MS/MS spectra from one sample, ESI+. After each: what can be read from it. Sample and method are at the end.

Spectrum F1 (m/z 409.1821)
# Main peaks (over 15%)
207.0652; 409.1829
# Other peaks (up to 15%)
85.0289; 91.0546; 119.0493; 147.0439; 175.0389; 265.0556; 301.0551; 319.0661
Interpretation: By mass alone: 91.0546 C7H7+, 85.0289 C4H5O2+. Possible markers: 91.0546 (benzyl or tropylium). RT 7.9 min.

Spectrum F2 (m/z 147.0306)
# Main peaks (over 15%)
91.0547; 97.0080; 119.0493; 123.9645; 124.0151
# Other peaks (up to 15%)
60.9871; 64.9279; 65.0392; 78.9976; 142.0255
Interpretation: No confident match or formula. RT 7.9 min.

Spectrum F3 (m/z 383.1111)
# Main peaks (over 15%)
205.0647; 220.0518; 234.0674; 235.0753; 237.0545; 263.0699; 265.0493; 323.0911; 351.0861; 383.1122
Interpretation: C21H19O7+; most likely C21H18O7 as [M+H]+. No structure assigned. (p = 0.75). RT 8.0 min.
Fragment ions: m/z 205.0647 C15H9O+; m/z 220.0518 C15H8O2+•; m/z 234.0674 C16H10O2+•; m/z 235.0753 C16H11O2+; m/z 237.0545 C15H9O3+; m/z 263.0699 C17H11O3+; m/z 265.0493 C16H9O4+; m/z 323.0911 C19H15O5+ (loss of C2H4O2); m/z 351.0861 C20H15O6+ (loss of CH4O); m/z 383.1122 precursor

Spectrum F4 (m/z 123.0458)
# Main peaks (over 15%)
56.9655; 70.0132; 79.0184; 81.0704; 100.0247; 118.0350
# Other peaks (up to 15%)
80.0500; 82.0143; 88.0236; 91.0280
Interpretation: By mass alone: 79.0184 C5H3O+. RT 8.2 min.

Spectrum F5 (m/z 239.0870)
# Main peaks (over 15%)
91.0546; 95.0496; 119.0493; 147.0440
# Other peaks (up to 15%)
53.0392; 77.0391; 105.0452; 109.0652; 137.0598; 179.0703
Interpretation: By mass alone: 109.0652 C7H9O+, 105.0452 C6H5N2+, 95.0496 C6H7O+, 91.0546 C7H7+, 77.0391 C6H5+, 53.0392 C4H5+. Possible markers: 91.0546 (benzyl or tropylium). RT 7.7 min.

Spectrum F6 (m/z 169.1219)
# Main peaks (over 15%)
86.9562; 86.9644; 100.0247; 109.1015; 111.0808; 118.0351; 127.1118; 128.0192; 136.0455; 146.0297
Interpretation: Ion formula C10H17O2+; adduct and structure open. Some main peaks are unassigned, so the spectrum may be mixed. RT 8.3 min.

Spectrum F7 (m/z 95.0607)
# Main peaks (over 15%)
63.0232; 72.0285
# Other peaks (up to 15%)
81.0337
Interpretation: By mass alone: 63.0232 C5H3+. RT 10.1 min.

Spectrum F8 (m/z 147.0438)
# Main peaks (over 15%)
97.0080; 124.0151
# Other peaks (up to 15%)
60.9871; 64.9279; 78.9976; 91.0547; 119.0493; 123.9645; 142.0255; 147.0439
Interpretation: Ion formula C9H7O2+; adduct and structure open. Some main peaks are unassigned, so the spectrum may be mixed. RT 8.1 min.

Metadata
Species: Arabidopsis thaliana
Acquired on: Q Exactive
Study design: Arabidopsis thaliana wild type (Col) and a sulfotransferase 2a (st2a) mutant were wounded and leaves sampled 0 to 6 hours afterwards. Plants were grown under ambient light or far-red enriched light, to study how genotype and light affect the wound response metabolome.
This injection: material: leaves; extract: methanol-water (1:1); treatment: wounding; genotype: wild type (Col); time: 6 h after wounding; method: C18 reverse phase, positive ESI, Q Exactive; setting: ambient light
Study: Athaliana WT mutant 0-6h positive mode
